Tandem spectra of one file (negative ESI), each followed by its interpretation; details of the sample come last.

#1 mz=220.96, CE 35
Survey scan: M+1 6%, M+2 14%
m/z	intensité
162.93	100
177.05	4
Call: The ion is C8H5Cl2O3-. The selected precursor is its M+2 isotope peak. RT 2534 s.

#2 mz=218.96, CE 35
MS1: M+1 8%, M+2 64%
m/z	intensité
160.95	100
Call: The ion is C8H5Cl2O3-. RT 2535 s.

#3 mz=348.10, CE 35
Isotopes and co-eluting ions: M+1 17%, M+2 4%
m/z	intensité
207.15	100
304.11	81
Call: Ion formula probably C16H18N3O4S-. A better scan would help confirm this. RT 2535 s.

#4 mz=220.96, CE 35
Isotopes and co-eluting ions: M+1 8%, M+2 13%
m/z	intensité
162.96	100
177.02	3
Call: The ion is C8H5Cl2O3-. The selected precursor is its M+2 isotope peak. RT 2536 s.

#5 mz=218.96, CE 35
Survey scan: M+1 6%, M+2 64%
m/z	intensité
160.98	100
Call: Ion formula probably C8H5Cl2O3-. RT 2537 s.

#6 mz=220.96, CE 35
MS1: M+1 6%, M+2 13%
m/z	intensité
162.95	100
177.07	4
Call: The ion is C8H5Cl2O3-. The selected precursor is its M+2 isotope peak. RT 2538 s.

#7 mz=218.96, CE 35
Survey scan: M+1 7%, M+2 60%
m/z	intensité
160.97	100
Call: The ion is C8H5Cl2O3-. A better scan would help confirm this. RT 2539 s.

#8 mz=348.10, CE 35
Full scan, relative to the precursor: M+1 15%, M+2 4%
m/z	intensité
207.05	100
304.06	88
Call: Tentatively Ampicillin, CC1(C)SC2C(NC(=O)C(N)c3ccccc3)C(=O)N2C1C(=O)O or a related isomer (C16H19N3O4S, [M-H]-). A better scan would help confirm this. (p = 0.56). RT 2539 s.
Candidates for C16H19N3O4S [M-H]-, with the chance of each: Ampicillin, CC1(C)SC2C(NC(=O)C(N)c3ccccc3)C(=O)N2C1C(=O)O, p=0.56; CC1(C)SC2CN(NC(=O)Cc3ccccc3)C(=O)N2C1C(=O)O, p=0.03; CC1(C(=O)O)CSC2C(NC(=O)C(N)c3ccccc3)C(=O)N2C1, p=0.03; not listed, p=0.38

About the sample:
Listed for the study as a whole: Jatropha curcas, blank sample
Instrument: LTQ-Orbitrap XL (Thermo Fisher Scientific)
Sample metadata: tissue: fruit; isolate: KDRI2022_SE15_JC0004; dev stage: stage 4; organism: Jatropha curcas
Project: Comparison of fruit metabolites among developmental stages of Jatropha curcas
